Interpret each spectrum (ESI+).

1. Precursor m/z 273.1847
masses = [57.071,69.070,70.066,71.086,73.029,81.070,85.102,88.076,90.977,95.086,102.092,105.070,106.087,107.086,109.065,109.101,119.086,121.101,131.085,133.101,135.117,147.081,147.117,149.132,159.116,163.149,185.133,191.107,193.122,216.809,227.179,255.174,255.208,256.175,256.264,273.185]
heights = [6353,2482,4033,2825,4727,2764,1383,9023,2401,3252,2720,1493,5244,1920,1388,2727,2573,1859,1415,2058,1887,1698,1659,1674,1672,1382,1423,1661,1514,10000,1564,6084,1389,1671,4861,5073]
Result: Losses from the precursor: H2O to 255.174, CH2O2 to 227.179. Fragments with one fitting formula: 163.149 C12H19+, 149.132 C11H17+, 147.117 C11H15+, 135.117 C10H15+, 119.086 C9H11+, 109.101 C8H13+, 109.065 C7H9O+, 107.086 C8H11+, 105.070 C8H9+, 95.086 C7H11+, 85.102 C6H13+, 81.070 C6H9+, 71.086 C5H11+, 70.066 C4H8N+, 69.070 C5H9+. Elutes at 9.4 min.

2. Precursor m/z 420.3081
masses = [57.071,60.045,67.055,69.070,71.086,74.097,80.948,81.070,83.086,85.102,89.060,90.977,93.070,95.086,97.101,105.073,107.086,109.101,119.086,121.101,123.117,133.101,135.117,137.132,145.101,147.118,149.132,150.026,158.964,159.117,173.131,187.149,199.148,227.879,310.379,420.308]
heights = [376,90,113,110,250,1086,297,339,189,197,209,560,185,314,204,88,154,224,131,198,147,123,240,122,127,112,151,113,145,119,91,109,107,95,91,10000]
annotation = ["C4H9+","C2H6NO+","C5H7+","C5H9+","C5H11+","C4H12N+","","C6H9+","C6H11+","C6H13+","","","C7H9+","C7H11+","C7H13+","","C8H11+","C8H13+","C9H11+","","C9H15+","","C10H15+","C10H17+","C11H13+","C11H15+","C11H17+","","","C12H15+","","C14H19+","C15H19+","","","precursor"]
Result: Best ion formula, uncertain: C23H43NNaO4+. Another ion of the same compound would help confirm this. Elutes at 9.5 min.

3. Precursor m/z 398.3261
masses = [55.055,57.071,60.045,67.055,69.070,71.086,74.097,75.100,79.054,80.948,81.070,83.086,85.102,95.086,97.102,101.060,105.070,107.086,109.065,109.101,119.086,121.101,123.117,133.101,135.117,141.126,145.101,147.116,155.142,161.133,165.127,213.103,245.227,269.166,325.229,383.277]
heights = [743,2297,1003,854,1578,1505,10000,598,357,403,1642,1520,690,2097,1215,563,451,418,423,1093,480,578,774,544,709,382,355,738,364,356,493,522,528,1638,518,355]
annotation = ["C4H7+","C4H9+","C2H6NO+","C5H7+","C5H9+","C5H11+","C4H12N+","","","","C6H9+","C6H11+","C6H13+","C7H11+","C7H13+","C5H9O2+","C8H9+","C8H11+","C7H9O+","C8H13+","C9H11+","","C9H15+","","C10H15+","","","C11H15+","","","C11H17O+","","","","",""]
Result: Best ion formula, uncertain: C23H44NO4+. Elutes at 9.5 min.

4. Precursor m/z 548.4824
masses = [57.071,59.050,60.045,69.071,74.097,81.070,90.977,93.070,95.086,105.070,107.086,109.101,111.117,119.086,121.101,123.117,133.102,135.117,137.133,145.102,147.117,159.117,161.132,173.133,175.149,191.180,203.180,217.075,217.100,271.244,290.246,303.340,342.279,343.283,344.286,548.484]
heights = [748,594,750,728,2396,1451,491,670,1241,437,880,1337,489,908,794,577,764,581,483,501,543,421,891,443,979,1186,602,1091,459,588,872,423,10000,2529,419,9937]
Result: Fragments with one fitting formula: 161.132 C12H17+, 147.117 C11H15+, 145.102 C11H13+, 135.117 C10H15+, 123.117 C9H15+, 119.086 C9H11+, 109.101 C8H13+, 107.086 C8H11+, 95.086 C7H11+, 93.070 C7H9+, 81.070 C6H9+, 74.097 C4H12N+. Elutes at 9.7 min.

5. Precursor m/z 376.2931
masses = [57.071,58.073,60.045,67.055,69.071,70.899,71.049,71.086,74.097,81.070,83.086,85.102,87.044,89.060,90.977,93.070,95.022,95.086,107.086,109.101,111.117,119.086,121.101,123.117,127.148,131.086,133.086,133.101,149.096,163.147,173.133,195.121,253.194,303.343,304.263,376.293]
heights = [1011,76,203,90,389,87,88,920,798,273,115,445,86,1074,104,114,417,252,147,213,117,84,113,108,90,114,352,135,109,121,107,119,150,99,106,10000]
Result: Fragments with one fitting formula: 173.133 C13H17+, 131.086 C10H11+, 127.148 C9H19+, 123.117 C9H15+, 119.086 C9H11+, 109.101 C8H13+, 107.086 C8H11+, 95.086 C7H11+, 93.070 C7H9+, 89.060 C4H9O2+, 87.044 C4H7O2+, 85.102 C6H13+, 83.086 C6H11+, 81.070 C6H9+, 74.097 C4H12N+, 71.049 C4H7O+, 67.055 C5H7+, 60.045 C2H6NO+. Elutes at 9.7 min.

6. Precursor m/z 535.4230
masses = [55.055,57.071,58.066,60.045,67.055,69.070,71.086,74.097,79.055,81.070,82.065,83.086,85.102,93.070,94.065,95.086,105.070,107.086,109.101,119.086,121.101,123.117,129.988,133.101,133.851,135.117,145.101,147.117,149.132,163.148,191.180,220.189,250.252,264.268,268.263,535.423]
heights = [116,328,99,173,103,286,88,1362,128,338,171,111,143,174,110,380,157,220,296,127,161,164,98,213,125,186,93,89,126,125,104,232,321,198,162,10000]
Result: Fragments with one fitting formula: 163.148 C12H19+, 147.117 C11H15+, 135.117 C10H15+, 123.117 C9H15+, 119.086 C9H11+, 109.101 C8H13+, 107.086 C8H11+, 105.070 C8H9+, 95.086 C7H11+, 94.065 C6H8N+, 93.070 C7H9+, 85.102 C6H13+, 83.086 C6H11+, 82.065 C5H8N+, 81.070 C6H9+, 79.055 C6H7+, 74.097 C4H12N+, 71.086 C5H11+, 69.070 C5H9+, 67.055 C5H7+, 55.055 C4H7+. Elutes at 9.8 min.

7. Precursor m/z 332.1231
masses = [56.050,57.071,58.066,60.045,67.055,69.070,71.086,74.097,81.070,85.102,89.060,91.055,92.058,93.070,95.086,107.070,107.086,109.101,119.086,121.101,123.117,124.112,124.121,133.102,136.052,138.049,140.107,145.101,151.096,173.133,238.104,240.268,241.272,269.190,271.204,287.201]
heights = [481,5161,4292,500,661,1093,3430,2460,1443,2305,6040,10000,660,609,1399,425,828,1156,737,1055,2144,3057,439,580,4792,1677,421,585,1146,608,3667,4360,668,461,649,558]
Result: Fragments with one fitting formula: 145.101 C11H13+, 124.112 C8H14N+, 123.117 C9H15+, 119.086 C9H11+, 109.101 C8H13+, 107.086 C8H11+, 95.086 C7H11+, 93.070 C7H9+, 91.055 C7H7+, 89.060 C4H9O2+, 85.102 C6H13+, 81.070 C6H9+, 74.097 C4H12N+, 71.086 C5H11+, 69.070 C5H9+, 67.055 C5H7+, 60.045 C2H6NO+. Elutes at 9.8 min.

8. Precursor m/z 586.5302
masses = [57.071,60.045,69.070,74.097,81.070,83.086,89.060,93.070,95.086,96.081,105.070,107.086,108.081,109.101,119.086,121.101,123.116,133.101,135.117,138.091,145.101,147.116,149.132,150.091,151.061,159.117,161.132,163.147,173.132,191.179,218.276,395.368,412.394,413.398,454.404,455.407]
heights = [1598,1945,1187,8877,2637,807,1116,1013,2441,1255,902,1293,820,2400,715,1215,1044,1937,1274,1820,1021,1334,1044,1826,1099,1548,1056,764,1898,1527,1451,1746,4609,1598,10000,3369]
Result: Tentative formulas, best first: C37H68N3O2+, score 0.40. Fragments with one fitting formula: 173.132 C13H17+, 159.117 C12H15+, 150.091 C9H12NO+, 138.091 C8H12NO+, 135.117 C10H15+, 119.086 C9H11+, 109.101 C8H13+, 108.081 C7H10N+, 107.086 C8H11+, 105.070 C8H9+, 96.081 C6H10N+, 95.086 C7H11+, 93.070 C7H9+, 89.060 C4H9O2+, 83.086 C6H11+, 81.070 C6H9+, 74.097 C4H12N+, 69.070 C5H9+. Elutes at 9.8 min.

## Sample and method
Source given for the study: environmental samples
MS platform: Q Exactive HF
Preparation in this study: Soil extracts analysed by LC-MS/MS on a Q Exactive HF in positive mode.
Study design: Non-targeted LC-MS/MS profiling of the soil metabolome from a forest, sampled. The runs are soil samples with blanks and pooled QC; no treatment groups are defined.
Setting: forest
Method: positive mode LC-MS/MS, Q Exactive HF
Material: forest soil
Data set: Tuebingen Forest Soil Meta-Metabolome
Keywords: Soil, Meta-Metabolome
